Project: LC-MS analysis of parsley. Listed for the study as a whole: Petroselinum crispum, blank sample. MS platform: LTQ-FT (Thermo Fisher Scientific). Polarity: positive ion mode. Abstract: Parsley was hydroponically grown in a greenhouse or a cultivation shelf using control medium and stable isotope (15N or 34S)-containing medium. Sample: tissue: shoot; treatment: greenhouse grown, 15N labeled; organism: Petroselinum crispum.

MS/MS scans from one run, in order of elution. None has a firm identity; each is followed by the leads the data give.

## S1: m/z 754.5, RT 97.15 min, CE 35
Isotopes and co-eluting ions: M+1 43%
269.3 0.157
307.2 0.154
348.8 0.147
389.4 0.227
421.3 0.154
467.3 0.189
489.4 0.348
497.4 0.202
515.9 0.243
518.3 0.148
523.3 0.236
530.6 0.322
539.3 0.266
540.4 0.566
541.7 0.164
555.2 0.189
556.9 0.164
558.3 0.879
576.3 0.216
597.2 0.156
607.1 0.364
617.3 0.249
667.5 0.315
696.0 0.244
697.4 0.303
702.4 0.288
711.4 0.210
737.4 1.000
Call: Ion formula probably C40H68NO12+. Another ion of the same compound would help confirm this.

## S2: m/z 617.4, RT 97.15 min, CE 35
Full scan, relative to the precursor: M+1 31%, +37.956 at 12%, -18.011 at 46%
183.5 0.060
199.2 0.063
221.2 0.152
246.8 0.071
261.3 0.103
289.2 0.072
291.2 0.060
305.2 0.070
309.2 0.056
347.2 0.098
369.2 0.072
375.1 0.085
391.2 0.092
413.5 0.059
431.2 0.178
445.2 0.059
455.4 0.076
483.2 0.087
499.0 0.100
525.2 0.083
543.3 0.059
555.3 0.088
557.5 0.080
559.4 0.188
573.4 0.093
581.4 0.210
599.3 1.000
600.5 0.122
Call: Ion formula probably C40H57O5+. This spectrum alone may not be enough to confirm it.

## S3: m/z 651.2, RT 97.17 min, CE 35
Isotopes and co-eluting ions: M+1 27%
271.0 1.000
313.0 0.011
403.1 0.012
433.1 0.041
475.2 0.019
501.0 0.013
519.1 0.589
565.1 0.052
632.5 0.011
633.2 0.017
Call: Composition C29H31O17+; not identified further. A better scan would help confirm this.

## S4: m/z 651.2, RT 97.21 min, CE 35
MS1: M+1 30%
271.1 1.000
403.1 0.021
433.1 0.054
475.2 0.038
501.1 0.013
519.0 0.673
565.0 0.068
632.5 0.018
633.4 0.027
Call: Composition C29H31O17+; not identified further. A better scan would help confirm this.

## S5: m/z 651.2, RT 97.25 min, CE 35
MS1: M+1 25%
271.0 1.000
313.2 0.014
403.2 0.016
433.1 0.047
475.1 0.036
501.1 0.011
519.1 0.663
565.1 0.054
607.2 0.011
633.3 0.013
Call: Composition C29H31O17+; not identified further. A better scan would help confirm this. Confidence 0.98.

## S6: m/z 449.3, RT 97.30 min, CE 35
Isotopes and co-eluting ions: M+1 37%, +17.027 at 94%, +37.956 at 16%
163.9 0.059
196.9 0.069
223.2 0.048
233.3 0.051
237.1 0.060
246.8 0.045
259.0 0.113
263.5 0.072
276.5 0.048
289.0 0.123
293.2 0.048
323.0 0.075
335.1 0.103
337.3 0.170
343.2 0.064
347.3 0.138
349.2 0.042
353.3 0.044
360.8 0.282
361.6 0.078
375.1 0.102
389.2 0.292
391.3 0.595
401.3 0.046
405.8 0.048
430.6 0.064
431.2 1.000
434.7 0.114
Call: Ion formula probably C22H42O7P+. This spectrum alone may not be enough to confirm it.

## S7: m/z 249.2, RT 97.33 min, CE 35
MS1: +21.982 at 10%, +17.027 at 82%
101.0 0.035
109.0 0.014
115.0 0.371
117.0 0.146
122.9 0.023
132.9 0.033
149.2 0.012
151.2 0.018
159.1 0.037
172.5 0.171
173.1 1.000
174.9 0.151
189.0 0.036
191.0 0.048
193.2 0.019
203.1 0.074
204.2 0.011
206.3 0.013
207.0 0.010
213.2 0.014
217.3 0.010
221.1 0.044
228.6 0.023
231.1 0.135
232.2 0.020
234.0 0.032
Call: Composition C13H29O4+; not identified further. A better scan would help confirm this.

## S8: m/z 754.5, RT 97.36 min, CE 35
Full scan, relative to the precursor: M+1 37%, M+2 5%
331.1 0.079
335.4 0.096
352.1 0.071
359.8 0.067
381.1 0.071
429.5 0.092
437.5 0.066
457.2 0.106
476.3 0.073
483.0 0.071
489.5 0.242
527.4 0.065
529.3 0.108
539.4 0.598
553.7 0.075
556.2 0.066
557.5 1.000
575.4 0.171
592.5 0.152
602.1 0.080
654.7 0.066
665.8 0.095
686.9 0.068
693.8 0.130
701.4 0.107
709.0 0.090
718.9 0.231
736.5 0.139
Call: Ion formula probably C40H68NO12+. Another ion of the same compound would help confirm this.
